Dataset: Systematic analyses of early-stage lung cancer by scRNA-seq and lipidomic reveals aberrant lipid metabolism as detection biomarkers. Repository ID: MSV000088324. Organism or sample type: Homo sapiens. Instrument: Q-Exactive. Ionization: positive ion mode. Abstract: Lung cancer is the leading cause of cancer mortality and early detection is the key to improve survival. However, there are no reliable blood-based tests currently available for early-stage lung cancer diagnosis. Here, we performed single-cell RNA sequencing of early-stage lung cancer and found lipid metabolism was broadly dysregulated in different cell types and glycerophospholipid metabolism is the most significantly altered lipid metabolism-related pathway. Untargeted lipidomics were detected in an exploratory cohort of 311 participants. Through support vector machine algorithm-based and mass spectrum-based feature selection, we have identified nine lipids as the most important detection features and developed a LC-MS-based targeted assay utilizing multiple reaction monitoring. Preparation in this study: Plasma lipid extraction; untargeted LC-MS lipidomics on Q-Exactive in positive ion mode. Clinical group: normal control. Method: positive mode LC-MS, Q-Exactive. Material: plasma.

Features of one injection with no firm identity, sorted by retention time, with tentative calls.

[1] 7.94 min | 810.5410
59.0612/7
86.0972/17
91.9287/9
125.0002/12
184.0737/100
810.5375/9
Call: Small ions: 86.0972 C5H12N+, 59.0612 C2H7N2+. Formula: undetermined. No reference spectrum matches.

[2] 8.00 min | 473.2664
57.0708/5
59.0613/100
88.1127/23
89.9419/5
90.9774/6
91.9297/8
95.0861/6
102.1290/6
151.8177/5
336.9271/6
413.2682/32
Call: Small ions: 102.1290 C6H16N+, 95.0861 C7H11+, 88.1127 C5H14N+, 59.0613 C2H7N2+. Ranked ion formulas (unconfirmed): C26H37N2O6+ (69% of fragment height). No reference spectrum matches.

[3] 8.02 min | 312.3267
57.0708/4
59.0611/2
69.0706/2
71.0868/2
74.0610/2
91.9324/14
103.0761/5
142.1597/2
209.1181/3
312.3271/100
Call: Ion formula probably C20H42NO+.

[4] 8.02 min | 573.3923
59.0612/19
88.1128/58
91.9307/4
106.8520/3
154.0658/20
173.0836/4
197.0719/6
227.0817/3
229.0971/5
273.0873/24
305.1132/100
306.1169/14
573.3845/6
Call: Small ions: 88.1128 C5H14N+, 59.0612 C2H7N2+. Formula: undetermined. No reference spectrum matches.

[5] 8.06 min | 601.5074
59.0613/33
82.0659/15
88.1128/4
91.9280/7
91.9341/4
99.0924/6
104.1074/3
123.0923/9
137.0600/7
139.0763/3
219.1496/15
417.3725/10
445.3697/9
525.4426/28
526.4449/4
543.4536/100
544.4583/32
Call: Small ions: 123.0923 C7H11N2+, 99.0924 C5H11N2+, 82.0659 C5H8N+, 59.0613 C2H7N2+. Formula: undetermined. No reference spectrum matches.

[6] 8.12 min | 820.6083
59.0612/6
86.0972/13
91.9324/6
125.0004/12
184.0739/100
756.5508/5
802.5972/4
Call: Small ions: 86.0972 C5H12N+, 59.0612 C2H7N2+. Formula: undetermined. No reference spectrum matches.

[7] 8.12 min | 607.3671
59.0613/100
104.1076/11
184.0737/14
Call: Small ions: 104.1076 C5H14NO+, 59.0613 C2H7N2+. Formula: undetermined. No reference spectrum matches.

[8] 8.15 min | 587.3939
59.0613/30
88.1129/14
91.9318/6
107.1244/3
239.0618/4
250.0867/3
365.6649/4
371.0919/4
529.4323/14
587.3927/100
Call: Ion formula probably C33H56NaO7+. This ion alone may not settle the call.

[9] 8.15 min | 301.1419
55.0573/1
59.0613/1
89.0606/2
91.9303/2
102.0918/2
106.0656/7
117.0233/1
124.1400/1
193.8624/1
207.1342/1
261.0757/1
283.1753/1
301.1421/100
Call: Small ions: 106.0656 C7H8N+, 89.0606 C4H9O2+, 59.0613 C2H7N2+. Formula: undetermined. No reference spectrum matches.

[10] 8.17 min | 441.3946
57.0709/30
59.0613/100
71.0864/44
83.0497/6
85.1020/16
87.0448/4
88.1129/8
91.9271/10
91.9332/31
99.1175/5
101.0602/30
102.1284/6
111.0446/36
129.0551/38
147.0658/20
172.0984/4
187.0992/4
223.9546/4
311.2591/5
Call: Likely formula C27H52O4 ([M+H]+, ion C27H53O4+).
Peaks:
  57.0709 C4H9+
  71.0864 C5H11+
  83.0497 C5H7O+
  85.1020 C6H13+
  99.1175 C7H15+
  101.0602 C5H9O2+
  111.0446 C6H7O2+
  129.0551 C6H9O3+
  147.0658 C6H11O4+
  311.2591 C19H35O3+ (C8H18O lost)
Ranked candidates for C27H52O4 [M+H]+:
  CCCCCCCCCCCCCOC(=O)CCCCC(=O)OCCCCCCCC (in silico) (0.14)
  not listed (0.86)

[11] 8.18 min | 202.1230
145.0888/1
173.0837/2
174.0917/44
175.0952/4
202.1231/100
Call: [M+H]+ of C13H15NO; best candidate, uncertain: 6-ethoxy-2,4-dimethylquinoline, CCOc1ccc2nc(C)cc(C)c2c1.
Peaks:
  174.0917 C11H12NO+ (C2H4 lost)
  202.1231 C13H16NO+ (precursor)
Ranked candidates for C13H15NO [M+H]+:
  6-ethoxy-2,4-dimethylquinoline, CCOc1ccc2nc(C)cc(C)c2c1 (0.67)
  not listed (0.33)

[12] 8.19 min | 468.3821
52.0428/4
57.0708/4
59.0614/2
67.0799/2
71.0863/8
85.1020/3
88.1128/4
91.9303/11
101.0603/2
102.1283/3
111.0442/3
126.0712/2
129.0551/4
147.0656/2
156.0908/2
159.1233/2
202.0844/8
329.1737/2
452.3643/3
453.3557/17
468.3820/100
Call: Small ions: 102.1283 C6H16N+, 88.1128 C5H14N+, 85.1020 C6H13+, 71.0863 C5H11+, 59.0614 C2H7N2+, 57.0708 C4H9+. Formula: undetermined. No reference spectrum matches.

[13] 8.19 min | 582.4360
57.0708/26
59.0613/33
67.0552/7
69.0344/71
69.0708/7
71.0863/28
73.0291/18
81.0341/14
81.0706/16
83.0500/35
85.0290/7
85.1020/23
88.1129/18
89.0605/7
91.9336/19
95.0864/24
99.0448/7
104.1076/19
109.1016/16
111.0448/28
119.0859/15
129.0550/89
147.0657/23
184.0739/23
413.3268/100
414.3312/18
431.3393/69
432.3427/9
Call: Ion formula probably C33H60NO7+.
Peaks:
  57.0708 C4H9+
  67.0552 C5H7+
  69.0344 C4H5O+
  69.0708 C5H9+
  71.0863 C5H11+
  73.0291 C3H5O2+
  81.0341 C5H5O+
  81.0706 C6H9+
  83.0500 C5H7O+
  85.0290 C4H5O2+
  85.1020 C6H13+
  95.0864 C7H11+
  99.0448 C5H7O2+
  109.1016 C8H13+
  111.0448 C6H7O2+
  119.0859 C9H11+
  129.0550 C6H9O3+
  147.0657 C6H11O4+
  413.3268 C24H45O5+ (C9H15NO2 lost)
  431.3393 C24H47O6+ (C9H13NO lost)

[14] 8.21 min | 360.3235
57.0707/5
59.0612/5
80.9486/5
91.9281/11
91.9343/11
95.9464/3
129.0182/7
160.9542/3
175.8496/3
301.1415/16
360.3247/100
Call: Composition C22H43NNaO+; not identified further. This ion alone may not settle the call.

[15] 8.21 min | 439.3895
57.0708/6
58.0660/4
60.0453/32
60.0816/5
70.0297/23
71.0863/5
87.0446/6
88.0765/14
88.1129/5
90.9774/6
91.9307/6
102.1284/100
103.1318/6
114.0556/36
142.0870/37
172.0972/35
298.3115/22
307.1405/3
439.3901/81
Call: Ranked ion formulas (unconfirmed): C26H51N2O3+ (85% of fragment height). Top candidate: [M+H]+ of C26H50N2O3. Under C26H51N2O3+: peaks explained: 298.3115 C19H40NO+, 172.0972 C8H14NO3+, 142.0870 C7H12NO2+, 114.0556 C5H8NO2+, 102.1284 C6H16N+, 88.1129 C5H14N+, 88.0765 C4H10NO+, 87.0446 C4H7O2+, 71.0863 C5H11+, 70.0297 C3H4NO+, 60.0816 C3H10N+, 60.0453 C2H6NO+, 58.0660 C3H8N+, 57.0708 C4H9+. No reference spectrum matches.

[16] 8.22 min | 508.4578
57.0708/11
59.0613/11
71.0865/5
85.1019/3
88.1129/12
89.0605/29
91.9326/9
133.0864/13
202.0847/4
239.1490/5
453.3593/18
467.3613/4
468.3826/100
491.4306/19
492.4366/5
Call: Likely formula C28H58O6 ([M+NH4]+, ion C28H62NO6+). Much of the strong signal is not assigned to this ion.

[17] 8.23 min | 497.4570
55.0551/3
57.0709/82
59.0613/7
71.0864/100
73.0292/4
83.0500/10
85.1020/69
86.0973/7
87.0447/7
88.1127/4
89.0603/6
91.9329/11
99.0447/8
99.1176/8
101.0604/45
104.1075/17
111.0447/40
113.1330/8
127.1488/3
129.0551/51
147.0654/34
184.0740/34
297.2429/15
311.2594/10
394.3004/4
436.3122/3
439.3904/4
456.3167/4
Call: Small ions: 113.1330 C8H17+, 104.1075 C5H14NO+, 99.1176 C7H15+, 89.0603 C4H9O2+, 87.0447 C4H7O2+, 86.0973 C5H12N+, 85.1020 C6H13+, 71.0864 C5H11+, 59.0613 C2H7N2+, 57.0709 C4H9+. Formula: undetermined. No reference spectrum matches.

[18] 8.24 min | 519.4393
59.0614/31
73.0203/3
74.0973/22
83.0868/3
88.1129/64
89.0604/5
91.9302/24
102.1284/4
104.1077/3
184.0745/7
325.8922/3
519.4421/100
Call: Composition C31H60NaO4+; not identified further. This ion alone may not settle the call. Much of the strong signal is not assigned to this ion.

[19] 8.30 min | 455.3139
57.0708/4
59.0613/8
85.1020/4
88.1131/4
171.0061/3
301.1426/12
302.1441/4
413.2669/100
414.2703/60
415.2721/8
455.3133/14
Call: Ion formula probably C27H44NaO4+.
Peaks:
  301.1426 C16H22NaO4+ (C11H22 lost)
  413.2669 C24H38NaO4+ (C3H6 lost)
  455.3133 C27H44NaO4+ (precursor)
Ranked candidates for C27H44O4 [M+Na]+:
  1-O-hexadecyl 2-O-propan-2-yl benzene-1,2-dicarboxylate, CCCCCCCCCCCCCCCCOC(=O)c1ccccc1C(=O)OC(C)C (0.29)
  not listed (0.71)
